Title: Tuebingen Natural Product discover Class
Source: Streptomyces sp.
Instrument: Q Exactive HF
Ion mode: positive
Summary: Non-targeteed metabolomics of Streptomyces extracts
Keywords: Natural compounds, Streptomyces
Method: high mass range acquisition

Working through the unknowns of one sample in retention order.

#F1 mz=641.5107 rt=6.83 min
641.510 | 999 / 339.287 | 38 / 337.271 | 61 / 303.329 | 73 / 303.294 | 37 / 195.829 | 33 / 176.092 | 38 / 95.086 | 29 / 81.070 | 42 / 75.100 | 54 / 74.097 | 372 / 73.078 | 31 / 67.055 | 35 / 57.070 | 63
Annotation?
Best ion formula, uncertain: C39H70NaO5+.

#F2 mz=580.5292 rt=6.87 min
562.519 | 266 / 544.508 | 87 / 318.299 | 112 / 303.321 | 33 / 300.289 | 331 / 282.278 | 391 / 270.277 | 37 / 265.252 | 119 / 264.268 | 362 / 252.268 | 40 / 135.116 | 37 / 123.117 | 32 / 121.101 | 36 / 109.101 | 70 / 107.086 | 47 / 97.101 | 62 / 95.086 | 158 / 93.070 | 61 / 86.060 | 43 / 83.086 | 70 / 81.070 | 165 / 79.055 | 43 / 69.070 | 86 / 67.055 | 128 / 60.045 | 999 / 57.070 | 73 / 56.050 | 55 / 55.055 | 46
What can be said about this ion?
A weak lead: Cer 36:2;O3, C36H69NO4, [M+H]+.
Annotated peaks: 55.055 C4H7+ | 56.050 C3H6N+ | 57.070 C4H9+ | 60.045 C2H6NO+ | 67.055 C5H7+ | 69.070 C5H9+ | 79.055 C6H7+ | 81.070 C6H9+ | 83.086 C6H11+ | 86.060 C4H8NO+ | 93.070 C7H9+ | 95.086 C7H11+ | 97.101 C7H13+ | 107.086 C8H11+ | 109.101 C8H13+ | 264.268 C18H34N+ | 265.252 C18H33O+ | 300.289 C18H38NO2+ | 562.519 C36H68NO3+

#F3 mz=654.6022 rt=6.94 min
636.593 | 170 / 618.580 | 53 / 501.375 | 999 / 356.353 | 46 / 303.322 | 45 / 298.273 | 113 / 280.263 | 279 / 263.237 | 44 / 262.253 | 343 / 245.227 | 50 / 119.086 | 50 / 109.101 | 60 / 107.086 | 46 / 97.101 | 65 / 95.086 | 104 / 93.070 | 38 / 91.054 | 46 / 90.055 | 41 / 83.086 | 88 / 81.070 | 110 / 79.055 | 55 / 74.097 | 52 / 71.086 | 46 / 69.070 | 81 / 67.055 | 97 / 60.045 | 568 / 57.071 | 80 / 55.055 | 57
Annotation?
Composition C40H80NO5+; not identified further.

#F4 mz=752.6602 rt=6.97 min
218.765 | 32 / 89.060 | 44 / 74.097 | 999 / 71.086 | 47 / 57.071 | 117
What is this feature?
Best ion formula, uncertain: C42H90NO9+. The call may need more than this one scan.
Annotated peaks: 57.071 C4H9+ | 71.086 C5H11+

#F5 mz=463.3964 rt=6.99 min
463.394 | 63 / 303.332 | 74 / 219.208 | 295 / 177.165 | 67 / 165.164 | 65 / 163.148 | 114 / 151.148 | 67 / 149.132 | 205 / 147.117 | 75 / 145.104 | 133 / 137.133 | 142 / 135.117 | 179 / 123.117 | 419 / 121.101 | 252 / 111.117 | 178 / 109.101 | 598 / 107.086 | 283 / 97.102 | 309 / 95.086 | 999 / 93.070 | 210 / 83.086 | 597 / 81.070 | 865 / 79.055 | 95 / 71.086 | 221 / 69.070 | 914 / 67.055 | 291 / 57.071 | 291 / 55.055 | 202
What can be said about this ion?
By mass alone: 165.164 C12H21+, 163.148 C12H19+, 151.148 C11H19+, 149.132 C11H17+, 147.117 C11H15+, 137.133 C10H17+, 135.117 C10H15+, 123.117 C9H15+, 121.101 C9H13+, 111.117 C8H15+, 109.101 C8H13+, 107.086 C8H11+, 97.102 C7H13+, 95.086 C7H11+, 93.070 C7H9+, 83.086 C6H11+, 81.070 C6H9+, 79.055 C6H7+, 71.086 C5H11+.

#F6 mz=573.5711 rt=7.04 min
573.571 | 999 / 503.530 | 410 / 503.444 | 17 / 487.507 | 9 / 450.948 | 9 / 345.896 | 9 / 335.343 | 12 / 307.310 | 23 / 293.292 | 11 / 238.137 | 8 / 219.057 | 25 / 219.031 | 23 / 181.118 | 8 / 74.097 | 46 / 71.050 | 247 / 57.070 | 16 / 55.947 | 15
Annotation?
Candidate ion formulas, none certain: C38H73N2O+ 0.56. The first would be C38H72N2O as [M+H]+. If C38H73N2O+: main product ions: 503.530 C34H67N2+, 307.310 C20H39N2+, 74.097 C4H12N+, 71.050 C4H7O+.

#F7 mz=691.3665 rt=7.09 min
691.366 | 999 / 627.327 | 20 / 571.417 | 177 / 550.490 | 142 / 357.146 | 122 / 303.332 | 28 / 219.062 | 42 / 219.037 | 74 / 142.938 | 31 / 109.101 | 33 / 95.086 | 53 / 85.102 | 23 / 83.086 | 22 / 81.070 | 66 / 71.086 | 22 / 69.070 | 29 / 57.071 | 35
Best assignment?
By mass alone: 109.101 C8H13+, 95.086 C7H11+, 83.086 C6H11+, 81.070 C6H9+, 69.070 C5H9+.

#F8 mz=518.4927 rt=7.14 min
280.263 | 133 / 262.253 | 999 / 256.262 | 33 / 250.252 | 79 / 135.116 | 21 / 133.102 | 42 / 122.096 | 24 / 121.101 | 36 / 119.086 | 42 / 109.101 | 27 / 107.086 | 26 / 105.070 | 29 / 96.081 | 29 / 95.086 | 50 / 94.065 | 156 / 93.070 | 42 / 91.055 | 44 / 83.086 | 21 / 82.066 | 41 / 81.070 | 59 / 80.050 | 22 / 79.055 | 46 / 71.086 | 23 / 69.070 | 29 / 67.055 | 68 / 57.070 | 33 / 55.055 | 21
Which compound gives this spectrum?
A weak lead: Cer 34:2;O2, C34H65NO3, [M+H-H2O]+.
Annotated peaks: 67.055 C5H7+ | 79.055 C6H7+ | 81.070 C6H9+ | 82.066 C5H8N+ | 91.055 C7H7+ | 93.070 C7H9+ | 94.065 C6H8N+ | 95.086 C7H11+ | 119.086 C9H11+ | 133.102 C10H13+ | 250.252 C17H32N+ | 262.253 C18H32N+ | 280.263 C18H34NO+

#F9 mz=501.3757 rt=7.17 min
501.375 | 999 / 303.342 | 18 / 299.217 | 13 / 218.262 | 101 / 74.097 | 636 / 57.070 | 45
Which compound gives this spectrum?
By mass alone: 74.097 C4H12N+, 57.070 C4H9+.

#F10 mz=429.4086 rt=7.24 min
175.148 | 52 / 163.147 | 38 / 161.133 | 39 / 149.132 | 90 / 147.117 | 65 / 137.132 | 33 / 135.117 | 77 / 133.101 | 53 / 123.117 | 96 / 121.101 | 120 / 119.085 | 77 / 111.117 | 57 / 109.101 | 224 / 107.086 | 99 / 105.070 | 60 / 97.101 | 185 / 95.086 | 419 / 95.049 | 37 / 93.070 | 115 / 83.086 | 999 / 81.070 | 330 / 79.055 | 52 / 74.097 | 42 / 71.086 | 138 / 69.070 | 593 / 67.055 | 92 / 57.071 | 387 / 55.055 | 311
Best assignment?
Likely formula C30H52O ([M+H]+, ion C30H53O+).
Annotated peaks: 55.055 C4H7+ | 57.071 C4H9+ | 67.055 C5H7+ | 69.070 C5H9+ | 71.086 C5H11+ | 79.055 C6H7+ | 81.070 C6H9+ | 83.086 C6H11+ | 93.070 C7H9+ | 95.086 C7H11+ | 97.101 C7H13+ | 105.070 C8H9+ | 107.086 C8H11+ | 109.101 C8H13+ | 111.117 C8H15+ | 119.085 C9H11+ | 121.101 C9H13+ | 123.117 C9H15+ | 133.101 C10H13+ | 135.117 C10H15+ | 147.117 C11H15+ | 149.132 C11H17+ | 175.148 C13H19+

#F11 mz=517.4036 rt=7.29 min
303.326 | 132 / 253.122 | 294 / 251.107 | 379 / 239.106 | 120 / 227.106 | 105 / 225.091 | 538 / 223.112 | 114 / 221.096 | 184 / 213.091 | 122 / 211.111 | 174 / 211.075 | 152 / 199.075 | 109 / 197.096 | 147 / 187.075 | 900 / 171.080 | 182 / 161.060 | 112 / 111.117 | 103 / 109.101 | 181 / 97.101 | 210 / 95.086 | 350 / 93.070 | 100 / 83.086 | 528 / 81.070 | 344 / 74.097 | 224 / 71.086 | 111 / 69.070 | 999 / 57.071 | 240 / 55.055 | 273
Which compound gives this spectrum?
By mass alone: 111.117 C8H15+, 109.101 C8H13+, 97.101 C7H13+, 95.086 C7H11+, 93.070 C7H9+, 83.086 C6H11+, 81.070 C6H9+, 74.097 C4H12N+, 71.086 C5H11+.

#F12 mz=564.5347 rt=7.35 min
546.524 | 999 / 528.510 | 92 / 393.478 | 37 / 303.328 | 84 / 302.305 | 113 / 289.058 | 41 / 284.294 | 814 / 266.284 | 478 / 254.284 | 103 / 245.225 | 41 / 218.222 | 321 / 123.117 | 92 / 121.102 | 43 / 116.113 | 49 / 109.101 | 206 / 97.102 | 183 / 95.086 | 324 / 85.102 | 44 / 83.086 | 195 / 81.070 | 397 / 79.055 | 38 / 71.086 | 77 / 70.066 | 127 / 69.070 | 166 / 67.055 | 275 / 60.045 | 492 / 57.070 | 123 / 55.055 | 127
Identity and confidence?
A weak lead: Cer 36:2;O2, C36H69NO3, [M+H]+.
Annotated peaks: 55.055 C4H7+ | 57.070 C4H9+ | 60.045 C2H6NO+ | 67.055 C5H7+ | 69.070 C5H9+ | 70.066 C4H8N+ | 71.086 C5H11+ | 81.070 C6H9+ | 83.086 C6H11+ | 85.102 C6H13+ | 95.086 C7H11+ | 97.102 C7H13+ | 109.101 C8H13+ | 121.102 C9H13+ | 123.117 C9H15+ | 254.284 C17H36N+ | 266.284 C18H36N+ | 284.294 C18H38NO+ | 546.524 C36H68NO2+

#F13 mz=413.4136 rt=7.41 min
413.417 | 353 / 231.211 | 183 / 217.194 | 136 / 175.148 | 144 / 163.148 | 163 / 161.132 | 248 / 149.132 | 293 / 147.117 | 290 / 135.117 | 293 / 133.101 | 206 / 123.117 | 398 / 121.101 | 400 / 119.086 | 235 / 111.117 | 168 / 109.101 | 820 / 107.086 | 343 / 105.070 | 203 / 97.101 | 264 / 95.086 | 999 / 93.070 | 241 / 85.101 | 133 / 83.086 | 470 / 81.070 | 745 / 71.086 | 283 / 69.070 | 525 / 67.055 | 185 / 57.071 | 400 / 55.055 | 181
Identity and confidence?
Best ion formula, uncertain: C30H53+.
Annotated peaks: 55.055 C4H7+ | 57.071 C4H9+ | 67.055 C5H7+ | 69.070 C5H9+ | 71.086 C5H11+ | 81.070 C6H9+ | 83.086 C6H11+ | 85.101 C6H13+ | 93.070 C7H9+ | 95.086 C7H11+ | 97.101 C7H13+ | 105.070 C8H9+ | 107.086 C8H11+ | 109.101 C8H13+ | 111.117 C8H15+ | 119.086 C9H11+ | 121.101 C9H13+ | 123.117 C9H15+ | 133.101 C10H13+ | 135.117 C10H15+ | 147.117 C11H15+ | 149.132 C11H17+ | 161.132 C12H17+ | 163.148 C12H19+ | 175.148 C13H19+ | 231.211 C17H27+ | 413.417 C30H53+ (precursor)

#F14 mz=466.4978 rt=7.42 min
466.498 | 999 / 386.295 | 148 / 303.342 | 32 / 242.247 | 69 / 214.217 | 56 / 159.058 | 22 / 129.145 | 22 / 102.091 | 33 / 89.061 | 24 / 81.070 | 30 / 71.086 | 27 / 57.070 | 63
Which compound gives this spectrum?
Best ion formula, uncertain: C31H64NO+.

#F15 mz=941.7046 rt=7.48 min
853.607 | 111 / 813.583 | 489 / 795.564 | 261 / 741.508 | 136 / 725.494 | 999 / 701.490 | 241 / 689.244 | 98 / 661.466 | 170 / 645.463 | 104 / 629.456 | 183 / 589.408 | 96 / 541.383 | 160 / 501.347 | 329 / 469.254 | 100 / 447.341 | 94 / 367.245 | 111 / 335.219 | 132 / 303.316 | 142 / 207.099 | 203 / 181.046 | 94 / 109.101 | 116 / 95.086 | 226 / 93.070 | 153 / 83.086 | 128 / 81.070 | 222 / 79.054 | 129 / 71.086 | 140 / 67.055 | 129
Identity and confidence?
By mass alone: 109.101 C8H13+, 95.086 C7H11+, 93.070 C7H9+, 83.086 C6H11+, 81.070 C6H9+, 79.054 C6H7+, 71.086 C5H11+.

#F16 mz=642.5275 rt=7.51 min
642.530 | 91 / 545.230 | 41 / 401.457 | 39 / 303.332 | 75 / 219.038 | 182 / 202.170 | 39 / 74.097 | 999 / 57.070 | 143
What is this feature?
By mass alone: 74.097 C4H12N+, 57.070 C4H9+.

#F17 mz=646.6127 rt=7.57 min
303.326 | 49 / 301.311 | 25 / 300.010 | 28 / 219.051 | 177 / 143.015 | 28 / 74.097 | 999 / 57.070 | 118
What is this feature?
Best ion formula, uncertain: C42H80NO3+.
Annotated peaks: 57.070 C4H9+

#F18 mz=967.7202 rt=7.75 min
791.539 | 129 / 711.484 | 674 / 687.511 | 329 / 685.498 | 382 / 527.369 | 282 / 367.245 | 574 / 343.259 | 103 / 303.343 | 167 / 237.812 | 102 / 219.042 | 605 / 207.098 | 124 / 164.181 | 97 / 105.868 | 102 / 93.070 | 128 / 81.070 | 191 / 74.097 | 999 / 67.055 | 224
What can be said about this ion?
By mass alone: 93.070 C7H9+, 81.070 C6H9+, 74.097 C4H12N+, 67.055 C5H7+.

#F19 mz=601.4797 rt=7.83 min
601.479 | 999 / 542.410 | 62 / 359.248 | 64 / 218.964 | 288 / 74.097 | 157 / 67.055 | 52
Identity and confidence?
By mass alone: 74.097 C4H12N+, 67.055 C5H7+.
